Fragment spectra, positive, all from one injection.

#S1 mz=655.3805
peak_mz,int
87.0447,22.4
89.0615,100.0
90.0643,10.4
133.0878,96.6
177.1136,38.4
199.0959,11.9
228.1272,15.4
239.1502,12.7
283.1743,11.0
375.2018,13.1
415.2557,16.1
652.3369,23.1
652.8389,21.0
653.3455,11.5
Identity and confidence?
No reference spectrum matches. No formula scored well. RT = 5.1 min

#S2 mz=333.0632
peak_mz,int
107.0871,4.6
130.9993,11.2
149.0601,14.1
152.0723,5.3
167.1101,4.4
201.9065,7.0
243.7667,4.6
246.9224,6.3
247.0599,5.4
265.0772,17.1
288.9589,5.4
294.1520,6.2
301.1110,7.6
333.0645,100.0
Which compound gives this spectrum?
The ion is C12H14N4NaO4S+. Another ion of the same compound would help confirm this. RT = 5.0 min

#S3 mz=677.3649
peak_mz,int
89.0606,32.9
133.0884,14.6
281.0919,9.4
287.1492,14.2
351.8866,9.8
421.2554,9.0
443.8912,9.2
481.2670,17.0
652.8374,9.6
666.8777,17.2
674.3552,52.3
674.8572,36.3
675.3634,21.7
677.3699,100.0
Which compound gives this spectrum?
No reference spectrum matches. No formula scored well. RT = 5.0 min

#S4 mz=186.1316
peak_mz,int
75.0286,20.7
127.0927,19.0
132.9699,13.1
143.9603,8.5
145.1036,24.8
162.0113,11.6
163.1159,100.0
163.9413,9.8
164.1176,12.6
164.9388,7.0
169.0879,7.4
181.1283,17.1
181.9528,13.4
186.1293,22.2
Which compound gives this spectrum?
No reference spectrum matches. No formula scored well. RT = 5.1 min

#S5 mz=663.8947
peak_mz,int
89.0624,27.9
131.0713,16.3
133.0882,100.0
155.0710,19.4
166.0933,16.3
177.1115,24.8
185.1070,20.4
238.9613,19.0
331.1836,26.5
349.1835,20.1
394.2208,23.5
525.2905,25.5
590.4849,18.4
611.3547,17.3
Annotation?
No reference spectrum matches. No formula scored well. RT = 5.1 min

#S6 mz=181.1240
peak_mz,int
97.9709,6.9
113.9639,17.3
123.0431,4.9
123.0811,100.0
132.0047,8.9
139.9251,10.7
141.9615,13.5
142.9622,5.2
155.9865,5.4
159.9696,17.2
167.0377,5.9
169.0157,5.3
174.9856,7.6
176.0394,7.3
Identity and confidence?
Likely inorganic or metal-containing ion. This scan alone may not settle the call. Confidence 0.78. RT = 5.1 min

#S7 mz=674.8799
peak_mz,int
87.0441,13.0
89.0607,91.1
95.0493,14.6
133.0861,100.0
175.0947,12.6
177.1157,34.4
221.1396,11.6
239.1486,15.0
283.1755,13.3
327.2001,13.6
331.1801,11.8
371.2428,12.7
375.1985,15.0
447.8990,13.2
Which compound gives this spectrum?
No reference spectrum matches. No formula scored well. RT = 5.1 min

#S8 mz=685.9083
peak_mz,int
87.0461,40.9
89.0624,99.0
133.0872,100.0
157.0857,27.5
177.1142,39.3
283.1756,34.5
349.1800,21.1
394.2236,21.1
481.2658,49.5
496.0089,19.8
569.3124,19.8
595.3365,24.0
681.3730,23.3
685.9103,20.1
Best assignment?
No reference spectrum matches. No formula scored well. RT = 5.1 min

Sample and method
Species: Mus musculus
Instrument: maXis 4G
Material: peripheral blood plasma
Dose: 10x dilution
Setting: specific-pathogen-free
Extract: methanol
Data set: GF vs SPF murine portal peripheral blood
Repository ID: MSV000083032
